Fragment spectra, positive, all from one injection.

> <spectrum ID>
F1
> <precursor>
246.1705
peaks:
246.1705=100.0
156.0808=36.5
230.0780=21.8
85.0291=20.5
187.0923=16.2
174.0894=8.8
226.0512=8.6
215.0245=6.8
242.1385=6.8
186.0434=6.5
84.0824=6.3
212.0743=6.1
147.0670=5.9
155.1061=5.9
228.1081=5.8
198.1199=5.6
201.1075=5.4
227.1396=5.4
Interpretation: Tentative composition C12H24NO4+. Observed at 120 s.

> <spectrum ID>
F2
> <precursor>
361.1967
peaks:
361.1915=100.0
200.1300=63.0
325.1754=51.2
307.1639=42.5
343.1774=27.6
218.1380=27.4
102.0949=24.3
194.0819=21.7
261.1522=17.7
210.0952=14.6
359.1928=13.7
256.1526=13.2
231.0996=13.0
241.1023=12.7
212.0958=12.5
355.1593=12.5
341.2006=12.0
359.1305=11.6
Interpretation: Mass differences fit 2 H2O to 325.1754. Formula: undetermined. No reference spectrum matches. Observed at 121 s.

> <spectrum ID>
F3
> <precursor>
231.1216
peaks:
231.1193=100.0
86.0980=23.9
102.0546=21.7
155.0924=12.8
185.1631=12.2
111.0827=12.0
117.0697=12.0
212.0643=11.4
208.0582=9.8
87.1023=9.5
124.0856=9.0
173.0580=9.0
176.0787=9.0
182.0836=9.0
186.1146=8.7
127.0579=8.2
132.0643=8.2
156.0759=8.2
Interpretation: Low-mass fragments fit 117.0697 C9H9+. Formula: undetermined. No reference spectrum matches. Observed at 123 s.

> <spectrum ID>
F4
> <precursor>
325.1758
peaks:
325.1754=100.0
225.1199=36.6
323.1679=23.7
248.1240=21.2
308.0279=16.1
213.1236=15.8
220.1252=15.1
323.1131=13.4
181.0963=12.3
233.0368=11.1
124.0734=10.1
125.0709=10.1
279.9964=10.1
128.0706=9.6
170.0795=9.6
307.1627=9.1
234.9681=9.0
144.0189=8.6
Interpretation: Tentative composition C16H25N2O5+. A better scan would help confirm this. Observed at 123 s.

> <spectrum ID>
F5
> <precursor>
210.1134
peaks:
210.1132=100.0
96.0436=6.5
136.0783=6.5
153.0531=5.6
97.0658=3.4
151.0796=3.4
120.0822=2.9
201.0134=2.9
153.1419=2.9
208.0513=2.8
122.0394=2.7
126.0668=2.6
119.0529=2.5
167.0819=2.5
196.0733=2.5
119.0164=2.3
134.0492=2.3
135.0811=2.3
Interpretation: Tentative composition C11H16NO3+. Observed at 124 s.

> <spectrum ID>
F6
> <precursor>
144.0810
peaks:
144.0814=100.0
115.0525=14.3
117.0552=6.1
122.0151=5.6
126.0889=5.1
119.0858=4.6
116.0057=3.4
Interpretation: Tentative composition C10H10N+. Observed at 124 s.

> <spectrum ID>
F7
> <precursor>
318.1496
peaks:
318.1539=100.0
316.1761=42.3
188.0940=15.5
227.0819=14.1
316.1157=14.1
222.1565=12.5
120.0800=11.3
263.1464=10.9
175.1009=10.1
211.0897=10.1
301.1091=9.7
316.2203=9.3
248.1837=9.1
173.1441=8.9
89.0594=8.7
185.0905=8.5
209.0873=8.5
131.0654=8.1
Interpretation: Low-mass fragments fit 89.0594 C4H9O2+. Possible markers: 89.0594 (polyethylene glycol unit). Formula: undetermined. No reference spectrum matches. Observed at 126 s.

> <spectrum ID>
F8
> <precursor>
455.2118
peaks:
223.0713=100.0
322.1409=59.3
195.0785=42.6
116.0708=30.0 C5H10NO2+
410.2678=22.9
138.0554=22.3 C7H8NO2+
453.2049=19.0
437.2032=18.6 C18H30N4NaO7+ (H2O lost)
84.0469=14.3
126.0525=13.6
453.1297=11.2
133.0766=11.0 C8H9N2+
294.1460=10.7 C14H20N3O4+
138.0955=10.5
340.1622=10.3
314.1174=10.1
170.0780=9.7 C3H12N3O5+
435.1630=9.7
Interpretation: Tentative composition C18H32N4NaO8+. Estimated probability 0.59. Observed at 129 s.

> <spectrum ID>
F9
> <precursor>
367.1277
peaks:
321.1238=100.0 C19H17N2O3+ (CH2O2 lost)
277.0963=29.7 C14H15NO5+•
322.1272=28.7
251.0800=19.2 C12H13NO5+•
207.0566=13.5 C13H7N2O+
365.1738=9.6
233.0736=6.7 C15H9N2O+
166.0874=6.4 C9H12NO2+
208.1089=5.1
181.0386=4.9
142.0872=4.5 C7H12NO2+
234.0734=4.3
365.2324=4.2
86.0967=4.0
161.0715=4.0 C9H9N2O+
355.0874=3.9
306.1030=3.9
93.0727=3.8
Interpretation: C20H19N2O5+; most likely C20H18N2O5 as [M+H]+. No structure assigned. A better scan would help confirm this. Estimated probability 0.74. Observed at 130 s.

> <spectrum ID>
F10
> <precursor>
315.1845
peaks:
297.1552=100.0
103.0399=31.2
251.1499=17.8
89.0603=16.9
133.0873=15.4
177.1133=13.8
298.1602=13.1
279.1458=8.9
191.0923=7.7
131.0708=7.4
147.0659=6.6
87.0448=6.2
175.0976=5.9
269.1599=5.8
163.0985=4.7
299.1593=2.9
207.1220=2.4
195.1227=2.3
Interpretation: Probably not a sample metabolite as such: magnesium adduct ion, MgC15H31O3S+. Estimated probability 0.50. Observed at 132 s.

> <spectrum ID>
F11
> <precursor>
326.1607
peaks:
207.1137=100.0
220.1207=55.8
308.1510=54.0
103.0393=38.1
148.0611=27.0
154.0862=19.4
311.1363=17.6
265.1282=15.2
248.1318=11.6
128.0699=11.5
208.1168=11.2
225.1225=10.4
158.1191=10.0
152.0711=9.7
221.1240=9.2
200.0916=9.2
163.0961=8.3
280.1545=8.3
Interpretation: Mass differences fit H2O to 308.1510. Low-mass fragments fit 158.1191 C8H16NO2+, 103.0393 C4H7O3+. Formula: undetermined. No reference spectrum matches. Observed at 135 s.

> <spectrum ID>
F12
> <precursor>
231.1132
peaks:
158.0978=100.0 C11H12N+ (C2H3NO2 lost)
231.1106=44.4
214.0862=34.5 C13H12NO2+ (NH3 lost)
188.0699=20.0
144.0771=16.7
143.0755=16.1
168.0828=16.1
157.0866=12.8
117.0568=10.3
144.1019=8.9
163.0787=8.1
169.0560=7.9
221.0570=7.6
212.1389=7.0
185.0576=6.4
195.0630=6.4
121.0848=6.2
132.0794=6.2
Interpretation: C13H15N2O2+; most likely C13H14N2O2 as [M+H]+. No structure assigned. Estimated probability 0.81. Observed at 135 s.
Ranked candidates for C13H14N2O2 [M+H]+: Tetrahydroharman-3-carboxylic acid, CC1NC(C(=O)O)Cc2c1[nH]c1ccccc21 0.43 | none of these 0.57

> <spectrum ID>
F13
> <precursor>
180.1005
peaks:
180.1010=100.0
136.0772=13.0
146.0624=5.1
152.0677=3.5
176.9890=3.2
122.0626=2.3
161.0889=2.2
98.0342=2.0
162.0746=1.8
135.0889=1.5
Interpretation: Tentative composition C8H15NNaO2+. A better scan would help confirm this. Observed at 138 s.

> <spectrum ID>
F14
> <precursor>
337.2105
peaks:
180.1009=100.0 C8H15NNaO2+
198.1115=17.7 C8H17NNaO3+
335.1639=11.1
181.1050=8.8
333.0310=5.7
146.0615=4.1 C9H8NO+
335.1322=4.1
321.1794=3.6
268.1315=3.1
232.0855=2.9
174.0995=2.4
158.1222=2.3
176.1107=2.2
Interpretation: Tentative composition C16H30N2NaO4+. Estimated probability 0.60. Observed at 139 s.

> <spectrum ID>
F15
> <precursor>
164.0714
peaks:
146.0615=100.0 C9H8NO+ (H2O lost)
164.0705=35.4 C9H10NO2+ (precursor)
140.0375=29.2
136.0778=25.9
128.0511=15.6 C9H6N+ (2 H2O lost)
131.0315=7.4
91.0547=7.1 C7H7+ (C2H3NO2 lost)
147.0619=6.3
120.0260=4.8
141.0397=3.0
142.0314=2.7
122.0290=2.6
129.0547=2.6
146.0387=2.6
127.0450=2.3
143.0428=2.3
80.0505=2.1
118.0262=2.1
Interpretation: C9H10NO2+; most likely C9H9NO2 as [M+H]+. No structure assigned. Estimated probability 0.78. Observed at 139 s.
Ranked candidates for C9H9NO2 [M+H]+: 3-hydroxy-3-methyloxindole, CC1(O)C(=O)Nc2ccccc21 0.22 | none of these 0.78

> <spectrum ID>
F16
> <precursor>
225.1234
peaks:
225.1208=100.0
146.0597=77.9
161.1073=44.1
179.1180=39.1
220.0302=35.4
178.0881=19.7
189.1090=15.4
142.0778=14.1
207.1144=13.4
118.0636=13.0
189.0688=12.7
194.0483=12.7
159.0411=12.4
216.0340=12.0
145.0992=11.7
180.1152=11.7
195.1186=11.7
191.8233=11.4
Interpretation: Mass differences fit H2O to 207.1144, CH2O2 to 179.1180, CH2O2 + H2O to 161.1073. Low-mass fragments fit 161.1073 C10H13N2+. Formula: undetermined. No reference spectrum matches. Observed at 140 s.

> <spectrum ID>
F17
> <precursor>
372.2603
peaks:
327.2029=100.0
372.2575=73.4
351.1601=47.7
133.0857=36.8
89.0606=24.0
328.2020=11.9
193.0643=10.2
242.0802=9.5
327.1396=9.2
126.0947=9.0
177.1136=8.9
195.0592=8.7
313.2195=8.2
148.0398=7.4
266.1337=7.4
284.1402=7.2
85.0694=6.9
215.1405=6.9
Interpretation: Mass differences fit C2H7N to 327.2029. Low-mass fragments fit 89.0606 C4H9O2+. Possible markers: 89.0606 (polyethylene glycol unit). Formula: undetermined. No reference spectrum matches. Observed at 141 s.

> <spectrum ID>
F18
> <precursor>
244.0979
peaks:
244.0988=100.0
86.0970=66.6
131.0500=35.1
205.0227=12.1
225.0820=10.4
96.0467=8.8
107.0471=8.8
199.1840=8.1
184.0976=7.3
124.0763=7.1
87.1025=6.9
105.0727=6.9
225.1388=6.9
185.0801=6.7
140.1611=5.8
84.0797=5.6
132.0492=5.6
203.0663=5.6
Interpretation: Tentative composition C14H14NO3+. A better scan would help confirm this. Observed at 141 s.

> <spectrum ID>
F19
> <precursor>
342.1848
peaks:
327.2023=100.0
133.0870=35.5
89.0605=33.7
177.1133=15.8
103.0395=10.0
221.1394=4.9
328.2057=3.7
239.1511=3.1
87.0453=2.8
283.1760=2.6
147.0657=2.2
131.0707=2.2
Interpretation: Probably not a sample metabolite as such: magnesium adduct ion, MgC18H28N3S+. Estimated probability 0.64. Observed at 142 s.

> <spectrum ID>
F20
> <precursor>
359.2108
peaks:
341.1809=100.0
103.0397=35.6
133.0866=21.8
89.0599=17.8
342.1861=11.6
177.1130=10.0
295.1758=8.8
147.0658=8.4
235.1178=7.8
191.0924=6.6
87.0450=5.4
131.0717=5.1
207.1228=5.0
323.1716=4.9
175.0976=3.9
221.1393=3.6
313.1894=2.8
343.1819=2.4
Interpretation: Probably not a sample metabolite as such: magnesium adduct ion, MgC17H35O4S+. Estimated probability 0.81. Observed at 145 s.

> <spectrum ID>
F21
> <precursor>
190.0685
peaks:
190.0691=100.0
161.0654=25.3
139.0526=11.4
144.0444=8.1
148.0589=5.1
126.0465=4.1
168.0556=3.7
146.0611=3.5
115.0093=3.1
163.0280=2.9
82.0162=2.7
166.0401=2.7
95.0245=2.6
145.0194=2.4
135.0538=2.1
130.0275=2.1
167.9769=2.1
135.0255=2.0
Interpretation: Mass differences fit C2H2O to 148.0589. Low-mass fragments fit 95.0245 C4H3N2O+. Formula: undetermined. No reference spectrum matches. Observed at 145 s.

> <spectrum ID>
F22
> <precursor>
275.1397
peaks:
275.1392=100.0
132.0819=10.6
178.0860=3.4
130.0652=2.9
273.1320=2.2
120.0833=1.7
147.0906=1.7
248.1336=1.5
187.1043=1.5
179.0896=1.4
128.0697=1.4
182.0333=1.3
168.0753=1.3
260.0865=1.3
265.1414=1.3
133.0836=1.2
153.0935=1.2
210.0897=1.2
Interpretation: Tentative composition C15H19N2O3+. Observed at 145 s.

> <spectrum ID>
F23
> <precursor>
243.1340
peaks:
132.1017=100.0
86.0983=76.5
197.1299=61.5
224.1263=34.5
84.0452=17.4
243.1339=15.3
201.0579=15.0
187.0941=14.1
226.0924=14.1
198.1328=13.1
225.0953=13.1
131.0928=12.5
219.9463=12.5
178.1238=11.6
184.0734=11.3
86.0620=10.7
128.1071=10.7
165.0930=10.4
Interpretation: C11H19N2O4+; most likely C11H18N2O4 as [M+H]+. No structure assigned. Observed at 147 s.

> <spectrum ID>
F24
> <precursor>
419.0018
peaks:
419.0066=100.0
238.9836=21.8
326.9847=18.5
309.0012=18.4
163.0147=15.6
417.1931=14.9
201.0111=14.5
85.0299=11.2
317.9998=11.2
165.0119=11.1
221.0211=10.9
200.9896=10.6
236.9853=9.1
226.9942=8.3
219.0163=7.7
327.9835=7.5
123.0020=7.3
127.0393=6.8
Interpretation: Tentative composition C12H19Cl3NaO8+. A better scan would help confirm this. Observed at 147 s.

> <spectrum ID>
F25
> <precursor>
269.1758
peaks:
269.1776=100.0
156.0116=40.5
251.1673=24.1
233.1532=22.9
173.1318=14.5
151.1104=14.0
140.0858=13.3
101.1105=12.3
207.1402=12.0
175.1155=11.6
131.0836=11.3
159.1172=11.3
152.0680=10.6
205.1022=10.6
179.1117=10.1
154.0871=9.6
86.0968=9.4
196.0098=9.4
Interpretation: Mass differences fit H2O to 251.1673. Low-mass fragments fit 86.0968 C5H12N+. Possible markers: 86.0968 (leucine or isoleucine immonium). Formula: undetermined. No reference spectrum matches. Observed at 148 s.

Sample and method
Organism: Homo sapiens
MS platform: maXis
Study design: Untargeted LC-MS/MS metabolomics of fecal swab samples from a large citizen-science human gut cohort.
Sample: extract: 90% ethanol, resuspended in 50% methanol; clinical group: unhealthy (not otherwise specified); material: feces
Project: AmericanGut3K dataset
Keywords: Fecal
Accession: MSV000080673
